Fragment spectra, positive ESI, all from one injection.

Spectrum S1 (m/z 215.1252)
139.0726=100
151.0727=37
153.0882=11
183.0989=4 (C6H11N6O+)
215.1242=32 (C7H15N6O2+ (precursor))
ID: Tentatively 2-N,4-N-bis(methoxymethyl)-1,3,5-triazine-2,4,6-triamine, COCNc1nc(N)nc(NCOC)n1 or a related isomer (C7H14N6O2, [M+H]+). Confidence 0.51. tR 1.9 min.
Possible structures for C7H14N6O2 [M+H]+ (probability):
2-N,2-N-bis(methoxymethyl)-1,3,5-triazine-2,4,6-triamine, COCN(COC)c1nc(N)nc(N)n1, p=0.30
2-N,4-N-bis(methoxymethyl)-1,3,5-triazine-2,4,6-triamine, COCNc1nc(N)nc(NCOC)n1, p=0.30
other, p=0.40

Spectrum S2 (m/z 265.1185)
85.0284=3 (C4H5O2+)
109.0760=2 (C6H9N2+)
122.0713=3
123.0792=8
152.0703=1 (C8H10NO2+)
201.1025=1 (C12H13N2O+)
201.1265=1
203.1190=2
205.0986=2
219.1128=6 (C12H15N2O2+)
221.1259=3
229.0980=4 (C13H13N2O2+)
237.1236=1 (C12H17N2O3+)
247.0725=4
247.1081=19 (C13H15N2O3+)
247.1446=4
248.0918=1 (C13H14NO4+)
265.1197=100 (C13H17N2O4+ (precursor))
ID: C13H17N2O4+; most likely C13H16N2O4 as [M+H]+. No structure assigned. Confidence 0.73. tR 2.0 min.

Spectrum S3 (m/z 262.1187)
136.0617=4
145.0760=4 (C9H9N2+)
146.0836=4 (C9H10N2+•)
152.0709=2 (C8H10NO2+)
173.0709=26 (C10H9N2O+)
189.0658=7 (C10H9N2O2+)
191.0816=4 (C10H11N2O2+)
215.9844=3
216.1157=28
216.1382=3
217.0611=12 (C11H9N2O3+)
217.0973=3 (C12H13N2O2+)
218.1292=28 (C12H16N3O+)
227.0908=3
244.1076=32 (C13H14N3O2+)
244.1337=8
245.0944=3
262.1147=100
ID: C13H16N3O3+; most likely C13H15N3O3 as [M+H]+. No structure assigned. Confidence 0.79. tR 2.0 min.

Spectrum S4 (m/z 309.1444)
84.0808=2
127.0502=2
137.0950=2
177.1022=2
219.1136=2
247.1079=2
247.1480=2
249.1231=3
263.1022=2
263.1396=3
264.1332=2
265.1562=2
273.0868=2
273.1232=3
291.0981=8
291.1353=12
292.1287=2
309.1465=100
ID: Mass differences fit 2 H2O to 273.1232, CH2O2 to 263.1396, C2H6O to 263.1022, C2H4O2 to 249.1231. Small ions: 127.0502 C5H7N2O2+, 84.0808 C5H10N+. tR 2.0 min.

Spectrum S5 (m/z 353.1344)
241.0716=10 (C11H13O6+)
259.1077=7 (C14H15N2O3+)
261.0864=5 (C13H13N2O4+)
273.1230=4 (C15H17N2O3+)
275.1023=6 (C14H15N2O4+)
291.1379=4
293.1176=4
303.0980=12 (C15H15N2O5+)
307.1295=6 (C15H19N2O5+)
307.1671=4
308.1192=5
317.1118=6
321.1081=28 (C15H17N2O6+)
335.0820=4
335.1234=29 (C16H19N2O6+)
335.1623=12
336.1120=7
353.1354=100 (C16H21N2O7+ (precursor))
ID: C16H21N2O7+; most likely C16H20N2O7 as [M+H]+. No structure assigned. Confidence 0.77. tR 2.0 min.

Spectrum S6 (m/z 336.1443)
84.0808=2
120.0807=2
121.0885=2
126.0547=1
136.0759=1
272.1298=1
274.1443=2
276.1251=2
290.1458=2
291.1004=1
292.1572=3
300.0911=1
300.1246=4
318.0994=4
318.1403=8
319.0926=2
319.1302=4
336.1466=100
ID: Small ions: 136.0759 C8H10NO+, 126.0547 C6H8NO2+, 120.0807 C8H10N+, 84.0808 C5H10N+. tR 2.1 min.

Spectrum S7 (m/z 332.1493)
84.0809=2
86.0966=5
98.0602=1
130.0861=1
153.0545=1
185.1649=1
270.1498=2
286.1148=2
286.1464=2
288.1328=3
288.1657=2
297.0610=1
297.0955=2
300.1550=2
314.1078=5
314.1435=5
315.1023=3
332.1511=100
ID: Best ion formula, uncertain: C18H22NO5+. A better scan would help confirm this. tR 2.1 min.

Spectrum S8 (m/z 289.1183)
84.0808=1 (C5H10N+)
86.0963=1 (C5H12N+)
116.0706=1 (C5H10NO2+)
121.0647=1 (C8H9O+)
146.1175=10
155.0336=2 (C7H7O4+)
198.0775=1
209.1286=2
218.0459=1
227.1177=1 (C14H15N2O+)
229.0968=1 (C13H13N2O2+)
243.1130=5 (C14H15N2O2+)
245.0940=1
245.1268=5
245.1658=1
271.0720=2
271.1082=9 (C15H15N2O3+)
289.1195=100 (C15H17N2O4+ (precursor))
ID: C15H17N2O4+; most likely C15H16N2O4 as [M+H]+. No structure assigned. Confidence 0.71. tR 2.1 min.
Possible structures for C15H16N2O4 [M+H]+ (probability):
Apaziquone, Cn1c(C=CCO)c(CO)c2c1C(=O)C=C(N1CC1)C2=O, p=0.36
other, p=0.64

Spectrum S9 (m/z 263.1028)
159.0916=2 (C10H11N2+)
173.0718=2 (C10H9N2O+)
174.0743=2
177.1022=2 (C10H13N2O+)
201.1034=2
203.0821=5 (C11H11N2O2+)
204.0654=2 (C11H10NO3+)
217.0971=3 (C12H13N2O2+)
217.1173=2
217.1354=2
219.1119=4 (C12H15N2O2+)
219.1485=4
221.0563=7 (C10H9N2O4+)
245.0911=13 (C13H13N2O3+)
245.1312=6
246.0730=2
246.1126=5
263.1032=100 (C13H15N2O4+ (precursor))
ID: Best ion formula, uncertain: C13H15N2O4+. Confidence 0.82. tR 2.1 min.

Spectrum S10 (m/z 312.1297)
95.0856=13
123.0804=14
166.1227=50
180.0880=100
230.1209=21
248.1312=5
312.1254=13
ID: Mass differences fit C5H8O4 to 180.0880. Small ions: 95.0856 C7H11+. Formula candidates: C12H26NO4S2+, score 0.14. tR 2.1 min.

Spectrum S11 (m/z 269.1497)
84.0810=2 (C5H10N+)
89.0597=4 (C4H9O2+)
95.0856=2 (C7H11+)
101.0596=2 (C5H9O2+)
123.0804=4
124.1120=3 (C8H14N+)
133.0857=1
163.0748=1 (C10H11O2+)
164.0703=1 (C9H10NO2+)
181.0974=2 (C9H13N2O2+)
187.0771=2
205.0871=3
223.1110=2
223.1452=3
225.1386=2
251.1028=6
251.1388=10 (C13H19N2O3+)
269.1500=100 (C13H21N2O4+ (precursor))
ID: Best ion formula, uncertain: C13H21N2O4+. Confidence 0.65. tR 2.2 min.

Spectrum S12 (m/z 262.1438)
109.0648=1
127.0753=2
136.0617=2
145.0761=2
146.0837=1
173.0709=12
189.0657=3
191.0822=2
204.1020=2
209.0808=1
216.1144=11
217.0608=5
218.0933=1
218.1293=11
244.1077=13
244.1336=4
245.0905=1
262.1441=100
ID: Best ion formula, uncertain: C15H20NO3+. tR 2.2 min.

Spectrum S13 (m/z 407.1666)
98.0601=6 (C5H8NO+)
115.0867=38 (C5H11N2O+)
116.0709=10 (C5H10NO2+)
138.0916=20 (C8H12NO+)
143.0339=25 (C6H7O4+)
156.1019=100 (C8H14NO2+)
219.1340=39 (C9H19N2O4+)
225.0876=12 (C10H13N2O4+)
235.0720=11
267.0982=8
285.1083=10 (C12H17N2O6+)
303.1197=10
353.1365=6
363.1567=7
371.1466=38
389.0938=10
389.1328=15
390.1261=7
ID: C16H27N2O10+; most likely C16H26N2O10 as [M+H]+. No structure assigned. Confidence 0.78. tR 2.2 min.

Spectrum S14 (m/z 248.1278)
95.0855=2 (C7H11+)
123.0803=1
160.0755=3 (C10H10NO+)
160.1116=1 (C11H14N+)
166.1228=6 (C10H16NO+)
184.0966=2 (C9H14NO3+)
188.1055=1
190.0863=1 (C11H12NO2+)
195.0652=1
202.0863=1 (C12H12NO2+)
202.1221=3 (C13H16NO+)
204.0881=3
204.1373=1 (C13H18NO+)
204.1507=1
230.0818=2
230.0962=2
230.1156=5
248.1291=100 (C14H18NO3+ (precursor))
ID: Best ion formula, uncertain: C14H18NO3+. Confidence 0.79. tR 2.2 min.

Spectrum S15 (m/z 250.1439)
87.0439=1 (C4H7O2+)
111.0439=1 (C6H7O2+)
143.0700=1 (C7H11O3+)
150.0907=1 (C9H12NO+)
162.0911=2 (C10H12NO+)
164.1066=2 (C10H14NO+)
169.1221=1 (C10H17O2+)
188.1062=1 (C12H14NO+)
190.0856=1 (C11H12NO2+)
204.1007=3
204.1376=3 (C13H18NO+)
205.0975=2
206.1172=1 (C12H16NO2+)
232.0560=2
232.0948=5
232.1328=5 (C14H18NO2+)
233.0912=2
250.1436=100 (C14H20NO3+ (precursor))
ID: Ion formula C14H20NO3+; adduct and structure open. Confidence 0.98. tR 2.2 min.

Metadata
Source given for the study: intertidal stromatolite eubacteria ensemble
MS platform: Q Exactive
Method: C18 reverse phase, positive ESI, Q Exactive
Setting: stromatolite barrage pool
Material: pool water (dissolved organic matter)
Site: S6
Title: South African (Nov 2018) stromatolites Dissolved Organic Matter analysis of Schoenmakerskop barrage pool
